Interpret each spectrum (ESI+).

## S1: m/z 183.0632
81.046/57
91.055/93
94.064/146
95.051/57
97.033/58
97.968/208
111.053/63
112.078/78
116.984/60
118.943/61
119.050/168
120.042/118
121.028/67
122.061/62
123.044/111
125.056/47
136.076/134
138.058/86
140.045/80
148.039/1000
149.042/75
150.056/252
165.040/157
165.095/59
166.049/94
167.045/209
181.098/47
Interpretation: By mass alone: 140.045 C5H6N3O2+. No confident formula. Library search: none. Eluted at 0.4 min.

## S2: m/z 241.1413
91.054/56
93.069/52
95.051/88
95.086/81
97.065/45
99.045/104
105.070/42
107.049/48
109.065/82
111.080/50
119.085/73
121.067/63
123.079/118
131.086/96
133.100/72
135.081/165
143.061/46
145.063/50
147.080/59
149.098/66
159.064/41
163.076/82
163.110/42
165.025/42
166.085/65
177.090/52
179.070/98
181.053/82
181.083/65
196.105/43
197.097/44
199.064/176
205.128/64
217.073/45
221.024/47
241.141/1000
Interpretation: No confident formula. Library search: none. Eluted at 3.2 min.

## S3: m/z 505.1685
137.060/152 C8H9O2+
138.062/68
151.039/53 C8H7O3+
181.050/78 C9H9O4+
185.085/72
201.007/52
203.054/1000 C6H12NaO6+
204.054/59
251.126/49 C12H20NaO4+
285.076/49
285.165/103
293.100/56 C13H18NaO6+
303.088/443
304.087/43
307.110/90
311.146/48 C14H24NaO6+
325.104/266 C17H18NaO5+
326.108/79
505.168/663 C23H30NaO11+ precursor
Interpretation: [M+Na]+ of C23H30O11; probably Hovetrichoside A, COc1cc(C(CO)C(OC2OC(CO)C(O)C(O)C2O)c2ccc(O)c(OC)c2)ccc1O or a near isomer. (p = 0.87). Eluted at 2.9 min.
Ranked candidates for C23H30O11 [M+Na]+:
Hovetrichoside A, COc1cc(C(CO)C(OC2OC(CO)C(O)C(O)C2O)c2ccc(O)c(OC)c2)ccc1O, p=0.34
other, p=0.66

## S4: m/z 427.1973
94.074/74
105.068/134
109.066/93 C7H9O+
111.044/88 C6H7O2+
119.085/122 C9H11+
135.080/260 C9H11O+
140.069/131
145.099/99
147.079/193
147.117/79 C11H15+
159.081/209 C11H11O+
159.116/250 C12H15+
161.097/126 C11H13O+
165.091/138 C10H13O2+
172.088/82
173.092/84
173.133/193 C13H17+
175.074/456
175.113/233 C12H15O+
187.114/94 C13H15O+
189.094/81 C12H13O2+
193.086/114 C11H13O3+
196.081/69
199.109/90
201.128/128 C14H17O+
203.106/219 C13H15O2+
211.112/73 C15H15O+
217.123/151 C14H17O2+
219.131/70
223.099/90 C12H15O4+
227.126/276
229.123/146 C15H17O2+
247.132/504 C15H19O3+
265.144/1000 C15H21O4+
266.147/96
391.181/77
Interpretation: Likely formula C21H30O9 ([M+H]+, ion C21H31O9+). (p = 0.88). Eluted at 2.7 min.

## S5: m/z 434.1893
112.040/89 C5H6NO2+
127.088/175 C6H11N2O+
146.025/52
155.002/99 C4H3N4OS+
156.149/49 C8H18N3+
159.057/66
161.017/226 C8H5N2S+
169.097/511 C8H13N2O2+
170.101/111
173.012/105
173.075/55 C7H13N2OS+
183.114/140 C9H15N2O2+
191.022/92
193.051/53
201.069/332
202.071/67
215.085/52
218.093/53 C11H12N3O2+
231.088/71
235.053/74
240.172/113 C12H22N3O2+
246.126/53
252.088/52 C13H18NS2+
257.132/58
257.197/118 C12H25N4O2+
272.142/93
289.171/80 C12H25N4O2S+
304.118/87 C12H22N3O2S2+
306.132/64 C12H24N3O2S2+
323.157/282
374.172/58 C15H28N5O2S2+ (loss of C2H4O2)
375.158/61
392.177/229 C15H30N5O3S2+ (loss of C2H2O)
416.178/130 C17H30N5O3S2+ (loss of H2O)
417.167/49 C17H29N4O4S2+ (loss of NH3)
434.189/1000 C17H32N5O4S2+ precursor
Interpretation: Likely formula C17H31N5O4S2 ([M+H]+, ion C17H32N5O4S2+). A better scan would help confirm this. (p = 0.81). Eluted at 0.5 min.

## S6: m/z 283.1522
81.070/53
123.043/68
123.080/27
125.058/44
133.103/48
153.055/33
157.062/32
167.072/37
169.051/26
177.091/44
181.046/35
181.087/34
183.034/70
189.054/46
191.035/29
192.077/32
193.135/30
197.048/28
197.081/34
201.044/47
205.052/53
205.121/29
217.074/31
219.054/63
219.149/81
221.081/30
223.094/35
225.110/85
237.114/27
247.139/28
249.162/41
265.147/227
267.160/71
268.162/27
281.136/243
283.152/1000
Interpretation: Mass differences fit H2S to 249.162. By mass alone: 133.103 C10H13+. No confident formula. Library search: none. Eluted at 3.0 min.

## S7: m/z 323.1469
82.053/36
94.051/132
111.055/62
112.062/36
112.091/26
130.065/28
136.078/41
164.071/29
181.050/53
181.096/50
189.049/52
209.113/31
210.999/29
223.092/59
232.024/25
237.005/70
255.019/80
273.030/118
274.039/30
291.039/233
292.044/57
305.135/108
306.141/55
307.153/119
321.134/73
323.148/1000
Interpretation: Best ion formula, uncertain: C15H24NaO6+. A better scan would help confirm this. Eluted at 3.1 min.

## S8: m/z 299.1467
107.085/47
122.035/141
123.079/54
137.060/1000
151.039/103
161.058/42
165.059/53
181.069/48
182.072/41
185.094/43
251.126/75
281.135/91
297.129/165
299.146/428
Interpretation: Ranked ion formulas (unconfirmed): C10H23N2O8+ (score 0.29, explains 76%). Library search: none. Eluted at 2.8 min.

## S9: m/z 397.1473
140.067/27
153.056/18 C8H9O3+
167.071/42 C9H11O3+
185.041/48
185.079/51 C7H14NaO4+
189.051/28
219.065/44 C10H12NaO4+
233.073/21
234.088/401
235.094/284 C11H16NaO4+
236.096/41
251.124/65
381.190/39
395.165/30
397.147/1000 C17H26NaO9+ precursor
Interpretation: [M+Na]+ of C17H26O9; a weak lead is Dihydrosyringin, COc1cc(CCCO)cc(OC)c1OC1OC(CO)C(O)C(O)C1O or something close to it. Likely class: Organooxygen compounds. (p = 0.51). Eluted at 3.1 min.
Ranked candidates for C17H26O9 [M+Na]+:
Dihydrosyringin, COc1cc(CCCO)cc(OC)c1OC1OC(CO)C(O)C(O)C1O, p=0.51
other, p=0.49

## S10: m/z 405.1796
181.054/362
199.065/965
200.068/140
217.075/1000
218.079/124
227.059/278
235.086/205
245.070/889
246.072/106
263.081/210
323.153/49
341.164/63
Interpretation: Ranked ion formulas (unconfirmed): C19H25N4O6+ (score 0.20, explains 94%). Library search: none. Eluted at 1.2 min.

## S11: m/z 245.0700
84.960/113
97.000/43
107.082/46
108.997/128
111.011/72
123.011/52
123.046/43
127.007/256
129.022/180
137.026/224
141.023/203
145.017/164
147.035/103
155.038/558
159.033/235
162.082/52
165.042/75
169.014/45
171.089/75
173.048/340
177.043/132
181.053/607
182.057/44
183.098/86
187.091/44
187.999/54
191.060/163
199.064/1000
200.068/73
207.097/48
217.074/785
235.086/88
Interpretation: Mass differences fit CO to 217.074, CH2O2 to 199.064, CH2O2 + H2O to 181.053. Ranked ion formulas (unconfirmed): C10H14ClN2O3+ (score 0.18, explains 78%); C9H14N2O4P+ (score 0.09, explains 87%). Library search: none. Eluted at 1.2 min.

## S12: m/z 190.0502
116.049/392 C8H6N+ (loss of C2H2O3)
129.094/55
135.045/59 C8H7O2+ (loss of C2HNO)
144.045/579 C9H6NO+ (loss of CH2O2)
147.045/54 C9H7O2+ (loss of HNCO)
162.055/1000 C9H8NO2+ (loss of CO)
163.060/70
Interpretation: Likely Kynurenic acid, O=C(O)c1cc(=O)c2ccccc2[nH]1 (C10H7NO3, [M+H]+). Likely class: Quinolines and derivatives. (p = 0.78). Eluted at 1.7 min.
Ranked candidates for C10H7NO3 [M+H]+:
Kynurenic acid, O=C(O)c1cc(=O)c2ccccc2[nH]1, p=0.78
8-hydroxy-2-quinolinecarboxylic acid, O=C(O)c1ccc2cccc(O)c2n1, p=0.05
other, p=0.17

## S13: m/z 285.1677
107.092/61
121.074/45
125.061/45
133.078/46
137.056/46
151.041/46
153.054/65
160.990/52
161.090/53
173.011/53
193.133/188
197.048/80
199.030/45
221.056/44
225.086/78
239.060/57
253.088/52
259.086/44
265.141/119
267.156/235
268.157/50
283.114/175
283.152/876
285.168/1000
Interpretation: Mass differences fit H2O to 267.156. Ranked ion formulas (unconfirmed): C10H25N2O7+ (score 0.59, explains 55%). Top candidate: [M+H]+ of C10H24N2O7. Assuming C10H25N2O7+: fragments: 267.156 C10H23N2O6+, 153.054 C8H9O3+, 151.041 C8H7O3+, 137.056 C3H9N2O4+, 125.061 C7H9O2+. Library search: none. Eluted at 2.9 min.

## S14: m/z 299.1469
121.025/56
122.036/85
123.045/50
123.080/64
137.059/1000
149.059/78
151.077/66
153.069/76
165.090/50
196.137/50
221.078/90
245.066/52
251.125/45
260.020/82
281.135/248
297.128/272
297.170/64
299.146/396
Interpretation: Mass differences fit H2O to 281.135. Ranked ion formulas (unconfirmed): C13H24NaO6+ (score 0.09, explains 73%). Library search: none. Eluted at 2.7 min.

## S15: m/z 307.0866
65.040/53 C5H5+
93.033/122 C6H5O+
95.060/127 C5H7N2+
96.067/155
108.044/178 C6H6NO+
120.044/555
121.047/61
122.071/135 C6H8N3+
123.079/783
124.087/1000 C6H10N3+
125.089/43
136.039/350
138.053/67
148.051/363 C7H6N3O+
149.055/50
151.075/163
179.070/73
184.007/497 C7H6NO3S+
186.004/49
186.034/440 C6H8N3O2S+
187.034/64
204.044/515 C6H10N3O3S+
213.114/217 C12H13N4+ (loss of CH2O3S)
241.109/709 C13H13N4O+ (loss of H2O2S)
242.111/148
289.106/40
307.086/811 C13H15N4O3S+ precursor
Interpretation: Likely Cc1cc(C)nc(NS(=O)(=O)c2ccc(NC=O)cc2)n1 (C13H14N4O3S, [M+H]+). Likely class: Benzene and substituted derivatives. (p = 0.71). Eluted at 3.3 min.
Ranked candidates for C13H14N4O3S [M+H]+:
Cc1cc(C)nc(NS(=O)(=O)c2ccc(NC=O)cc2)n1, p=0.71
other, p=0.29

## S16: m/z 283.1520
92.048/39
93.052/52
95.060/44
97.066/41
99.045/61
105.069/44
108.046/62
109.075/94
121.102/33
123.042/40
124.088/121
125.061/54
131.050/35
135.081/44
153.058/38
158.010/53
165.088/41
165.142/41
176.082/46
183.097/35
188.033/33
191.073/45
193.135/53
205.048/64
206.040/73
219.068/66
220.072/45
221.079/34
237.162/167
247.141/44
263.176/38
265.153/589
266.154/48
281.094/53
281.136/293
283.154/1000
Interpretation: By mass alone: 121.102 C9H13+. No confident formula. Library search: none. Eluted at 3.2 min.

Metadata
Organism or sample type: Homo sapiens
Instrument: maXis
Preparation in this study: C18 reversed-phase UPLC coupled to a Bruker Daltonics maXis Impact QTOF mass spectrometer for untargeted metabolomics.
Method: C18 RP-UPLC, Bruker maXis Impact
Study: ONR Fecal match - ONR Plasma match
